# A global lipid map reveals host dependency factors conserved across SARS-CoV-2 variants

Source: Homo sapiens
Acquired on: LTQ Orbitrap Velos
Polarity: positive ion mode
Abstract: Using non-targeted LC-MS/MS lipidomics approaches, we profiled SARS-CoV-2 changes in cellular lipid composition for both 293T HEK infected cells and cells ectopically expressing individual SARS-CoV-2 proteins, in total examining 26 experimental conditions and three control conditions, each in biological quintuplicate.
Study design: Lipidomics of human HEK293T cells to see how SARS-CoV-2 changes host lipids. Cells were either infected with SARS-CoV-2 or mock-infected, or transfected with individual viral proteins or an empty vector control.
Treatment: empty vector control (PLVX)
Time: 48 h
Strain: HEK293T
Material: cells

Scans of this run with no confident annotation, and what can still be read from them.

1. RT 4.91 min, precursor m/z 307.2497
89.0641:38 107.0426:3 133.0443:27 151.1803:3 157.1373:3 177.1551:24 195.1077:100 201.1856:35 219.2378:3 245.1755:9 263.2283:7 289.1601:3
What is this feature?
Ion formula probably C16H35O5+. Much of the strong signal is not assigned to this ion.

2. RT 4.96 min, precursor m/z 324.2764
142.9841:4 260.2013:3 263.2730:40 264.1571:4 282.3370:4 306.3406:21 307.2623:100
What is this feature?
Ion formula probably C16H38NO5+. This ion alone may not settle the call. Much of the strong signal is not assigned to this ion.

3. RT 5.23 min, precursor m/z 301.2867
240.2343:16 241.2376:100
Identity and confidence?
Likely formula C17H36N2O2 ([M+H]+, ion C17H37N2O2+).

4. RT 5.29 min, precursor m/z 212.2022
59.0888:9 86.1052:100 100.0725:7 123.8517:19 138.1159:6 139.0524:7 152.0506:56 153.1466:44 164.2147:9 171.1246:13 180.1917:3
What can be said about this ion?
Ion formula probably C13H26NO+. This scan alone may not settle the call. Much of the strong signal is not assigned to this ion.

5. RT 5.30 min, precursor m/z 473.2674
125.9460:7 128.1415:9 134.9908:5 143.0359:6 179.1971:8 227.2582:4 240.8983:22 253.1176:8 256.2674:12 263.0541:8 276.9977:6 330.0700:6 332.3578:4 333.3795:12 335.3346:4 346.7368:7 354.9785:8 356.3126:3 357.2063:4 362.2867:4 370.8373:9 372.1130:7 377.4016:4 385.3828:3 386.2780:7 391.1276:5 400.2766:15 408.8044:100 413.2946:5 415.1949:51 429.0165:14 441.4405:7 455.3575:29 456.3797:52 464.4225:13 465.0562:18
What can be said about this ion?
Ion formula probably C26H37N2O6+. This scan alone may not settle the call. Much of the strong signal is not assigned to this ion.

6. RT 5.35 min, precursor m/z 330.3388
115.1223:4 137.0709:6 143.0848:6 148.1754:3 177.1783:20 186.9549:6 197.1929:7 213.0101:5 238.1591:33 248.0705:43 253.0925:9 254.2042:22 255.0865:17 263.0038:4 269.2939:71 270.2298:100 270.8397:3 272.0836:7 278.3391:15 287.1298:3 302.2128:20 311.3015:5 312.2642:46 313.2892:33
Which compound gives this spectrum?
Ion formula probably C20H44NO2+. Much of the strong signal is not assigned to this ion.

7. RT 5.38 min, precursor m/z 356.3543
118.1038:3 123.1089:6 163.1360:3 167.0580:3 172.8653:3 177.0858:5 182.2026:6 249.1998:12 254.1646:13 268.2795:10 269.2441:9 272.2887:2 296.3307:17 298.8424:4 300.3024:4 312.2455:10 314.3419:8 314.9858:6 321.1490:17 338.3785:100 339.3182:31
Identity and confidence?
Ion formula probably C22H46NO2+. Much of the strong signal is not assigned to this ion.

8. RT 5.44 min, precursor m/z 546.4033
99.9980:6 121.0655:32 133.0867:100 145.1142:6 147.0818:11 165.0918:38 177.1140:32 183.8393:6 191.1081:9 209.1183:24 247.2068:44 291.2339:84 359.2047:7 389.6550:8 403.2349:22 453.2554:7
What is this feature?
Tentatively CCCCCCCCCc1ccc(OCCOCCOCCOCCOCCOCCOCCO)cc1 or a related isomer (C29H52O8, [M+NH4]+).
Chance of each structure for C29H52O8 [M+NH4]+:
- 0.21 CCCCCCCCCc1ccc(OCCOCCOCCOCCOCCOCCOCCO)cc1
- 0.17 CCCCCCC(C)(C)c1ccc(OCCOCCOCCOCCOCCOCCOCCO)cc1
- 0.62 not listed
Fragment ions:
- 403.2349 = C20H35O8+
- 291.2339 = C19H31O2+
- 247.2068 = C17H27O+
- 209.1183 = C12H17O3+
- 191.1081 = C12H15O2+
- 165.0918 = C10H13O2+
- 147.0818 = C10H11O+
- 121.0655 = C8H9O+

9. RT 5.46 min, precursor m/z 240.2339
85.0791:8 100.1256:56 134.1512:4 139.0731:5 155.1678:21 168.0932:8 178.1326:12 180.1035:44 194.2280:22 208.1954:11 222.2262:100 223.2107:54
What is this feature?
Ion formula probably C15H30NO+. This scan alone may not settle the call.

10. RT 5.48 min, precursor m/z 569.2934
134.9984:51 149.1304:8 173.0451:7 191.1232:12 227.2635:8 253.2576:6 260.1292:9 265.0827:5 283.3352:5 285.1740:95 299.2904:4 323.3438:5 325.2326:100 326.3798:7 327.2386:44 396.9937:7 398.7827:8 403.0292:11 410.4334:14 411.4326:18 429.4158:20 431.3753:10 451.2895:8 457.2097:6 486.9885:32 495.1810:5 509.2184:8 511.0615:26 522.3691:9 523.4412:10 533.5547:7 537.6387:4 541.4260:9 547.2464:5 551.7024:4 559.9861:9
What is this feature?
Ion formula probably C36H41O6+. This scan alone may not settle the call. Much of the strong signal is not assigned to this ion.

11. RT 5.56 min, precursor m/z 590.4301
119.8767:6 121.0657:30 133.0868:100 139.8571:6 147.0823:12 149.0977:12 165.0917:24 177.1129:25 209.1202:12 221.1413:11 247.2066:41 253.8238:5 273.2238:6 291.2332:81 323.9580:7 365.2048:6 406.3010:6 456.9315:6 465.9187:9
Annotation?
Tentatively CCCCCCCCCc1ccc(OCCOCCOCCOCCOCCOCCOCCOCCO)cc1 or a related isomer (C31H56O9, [M+NH4]+).
Chance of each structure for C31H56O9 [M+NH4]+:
- 0.29 CCCCCCCCCc1ccc(OCCOCCOCCOCCOCCOCCOCCOCCO)cc1
- 0.04 CCC(C)CCC(CC)c1ccc(OCCOCCOCCOCCOCCOCCOCCOCCO)cc1
- 0.04 CCCCCCC(C)(C)c1ccc(OCCOCCOCCOCCOCCOCCOCCOCCO)cc1
- 0.03 CCCCC(CCCC)c1ccc(OCCOCCOCCOCCOCCOCCOCCOCCO)cc1
- 0.60 not listed
Fragment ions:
- 291.2332 = C19H31O2+
- 273.2238 = C19H29O+
- 247.2066 = C17H27O+
- 165.0917 = C10H13O2+
- 149.0977 = C10H13O+
- 147.0823 = C10H11O+
- 121.0657 = C8H9O+

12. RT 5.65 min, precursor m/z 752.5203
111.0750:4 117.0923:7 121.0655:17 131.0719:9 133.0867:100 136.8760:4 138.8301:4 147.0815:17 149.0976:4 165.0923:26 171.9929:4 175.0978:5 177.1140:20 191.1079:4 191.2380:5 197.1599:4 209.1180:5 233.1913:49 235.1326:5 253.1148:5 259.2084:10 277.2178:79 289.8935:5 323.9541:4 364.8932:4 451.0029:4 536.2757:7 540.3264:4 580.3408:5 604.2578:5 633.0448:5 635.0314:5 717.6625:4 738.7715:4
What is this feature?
Tentatively CC(C)(C)CC(C)(C)c1ccc(OCCOCCOCCOCCOCCOCCOCCOCCOCCOCCOCCOCCO)cc1 or a related isomer (C38H70O13, [M+NH4]+).
Chance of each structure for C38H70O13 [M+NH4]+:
- 0.42 CC(C)(C)CC(C)(C)c1ccc(OCCOCCOCCOCCOCCOCCOCCOCCOCCOCCOCCOCCO)cc1
- 0.17 CCCCCCCCc1ccc(OCCOCCOCCOCCOCCOCCOCCOCCOCCOCCOCCOCCO)cc1
- 0.41 not listed
Fragment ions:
- 277.2178 = C18H29O2+
- 233.1913 = C16H25O+
- 209.1180 = C12H17O3+
- 177.1140 = C8H17O4+
- 175.0978 = C8H15O4+
- 165.0923 = C10H13O2+
- 149.0976 = C10H13O+
- 147.0815 = C10H11O+
- 133.0867 = C6H13O3+
- 131.0719 = C6H11O3+
- 121.0655 = C8H9O+
- 117.0923 = C6H13O2+

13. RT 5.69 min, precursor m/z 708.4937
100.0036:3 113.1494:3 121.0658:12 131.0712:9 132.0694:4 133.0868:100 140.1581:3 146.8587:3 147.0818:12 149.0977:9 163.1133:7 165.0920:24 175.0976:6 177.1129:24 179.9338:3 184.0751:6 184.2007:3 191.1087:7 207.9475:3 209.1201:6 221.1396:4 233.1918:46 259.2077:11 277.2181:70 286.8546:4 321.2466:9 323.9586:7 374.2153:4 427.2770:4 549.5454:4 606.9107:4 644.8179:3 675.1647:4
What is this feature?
Likely formula C36H66O12 ([M+NH4]+, ion C36H70NO12+).
Chance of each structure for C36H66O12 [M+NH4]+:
- 0.44 Octoxynol-11, CC(C)(C)CC(C)(C)c1ccc(OCCOCCOCCOCCOCCOCCOCCOCCOCCOCCOCCO)cc1
- 0.20 CCCCCCCCc1ccc(OCCOCCOCCOCCOCCOCCOCCOCCOCCOCCOCCO)cc1
- 0.36 not listed
Fragment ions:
- 277.2181 = C18H29O2+
- 259.2077 = C18H27O+
- 233.1918 = C16H25O+
- 191.1087 = C12H15O2+
- 177.1129 = C8H17O4+
- 175.0976 = C8H15O4+
- 165.0920 = C10H13O2+
- 163.1133 = C11H15O+
- 149.0977 = C10H13O+
- 147.0818 = C10H11O+
- 133.0868 = C6H13O3+
- 131.0712 = C6H11O3+
- 121.0658 = C8H9O+

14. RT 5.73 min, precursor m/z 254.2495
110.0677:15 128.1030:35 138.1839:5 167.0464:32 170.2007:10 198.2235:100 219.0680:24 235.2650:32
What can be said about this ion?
Ion formula probably C16H32NO+. Much of the strong signal is not assigned to this ion.

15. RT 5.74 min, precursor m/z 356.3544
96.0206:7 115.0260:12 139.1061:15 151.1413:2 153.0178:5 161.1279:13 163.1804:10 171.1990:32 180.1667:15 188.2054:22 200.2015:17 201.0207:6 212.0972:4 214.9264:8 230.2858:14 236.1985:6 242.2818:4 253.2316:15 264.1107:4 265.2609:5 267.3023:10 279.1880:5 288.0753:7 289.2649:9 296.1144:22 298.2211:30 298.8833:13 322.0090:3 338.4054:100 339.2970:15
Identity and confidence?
Ion formula probably C22H46NO2+. Much of the strong signal is not assigned to this ion.

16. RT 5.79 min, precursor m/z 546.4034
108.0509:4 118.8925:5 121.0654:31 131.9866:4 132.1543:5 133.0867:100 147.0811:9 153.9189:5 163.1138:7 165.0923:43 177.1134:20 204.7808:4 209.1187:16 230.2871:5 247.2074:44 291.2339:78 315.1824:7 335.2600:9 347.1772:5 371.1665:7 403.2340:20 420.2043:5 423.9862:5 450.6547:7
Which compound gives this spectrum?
Tentatively CCCCCCCCCc1ccc(OCCOCCOCCOCCOCCOCCOCCO)cc1 or a related isomer (C29H52O8, [M+NH4]+).
Chance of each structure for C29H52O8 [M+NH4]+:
- 0.21 CCCCCCCCCc1ccc(OCCOCCOCCOCCOCCOCCOCCO)cc1
- 0.17 CCCCCCC(C)(C)c1ccc(OCCOCCOCCOCCOCCOCCOCCO)cc1
- 0.62 not listed
Fragment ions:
- 403.2340 = C20H35O8+
- 315.1824 = C16H27O6+
- 291.2339 = C19H31O2+
- 247.2074 = C17H27O+
- 209.1187 = C12H17O3+
- 165.0923 = C10H13O2+
- 147.0811 = C10H11O+
- 121.0654 = C8H9O+
